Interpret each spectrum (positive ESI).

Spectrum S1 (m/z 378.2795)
[378.2791,1.00] = C26H36NO+ (precursor)
[322.2166,0.11] = C22H28NO+ loss of C4H8
[202.1219,0.05]
[150.0907,0.04] = C9H12NO+
[185.1318,0.03] = C14H17+
[323.2196,0.03]
[228.1380,0.03] = C15H18NO+
[308.1997,0.03] = C21H26NO+ loss of C5H10
[306.1839,0.02] = C21H24NO+ loss of C5H12
[279.1611,0.02]
[292.1699,0.02] = C20H22NO+ loss of C6H14
[164.1064,0.02] = C10H14NO+
[364.2636,0.02] = C25H34NO+ loss of CH2
[178.1216,0.02] = C11H16NO+
Ion formula probably C26H36NO+. Eluted at 8.8 min.

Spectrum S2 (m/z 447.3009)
[230.1533,1.00] = C15H20NO+
[215.1297,0.49]
[218.1530,0.19] = C14H20NO+
[202.1219,0.19]
[231.1566,0.17]
[216.1333,0.08]
Ion C29H39N2O2+, likely [M+H]+ of C29H38N2O2; structure open. Eluted at 8.8 min.

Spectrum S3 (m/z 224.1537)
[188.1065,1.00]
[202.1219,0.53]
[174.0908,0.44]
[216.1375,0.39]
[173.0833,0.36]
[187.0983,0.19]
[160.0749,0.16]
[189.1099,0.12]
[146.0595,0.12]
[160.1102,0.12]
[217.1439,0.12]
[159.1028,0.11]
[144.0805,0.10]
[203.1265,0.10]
No formula scored well. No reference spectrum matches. Eluted at 8.9 min.

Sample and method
Source given for the study: food metagenome
Instrument: maXis
Extract: ethanol
Material: food and beverage
Method: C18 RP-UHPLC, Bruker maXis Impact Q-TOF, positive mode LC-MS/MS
Dataset: Global Foodomics dataset 3500
Keywords: food
Accession: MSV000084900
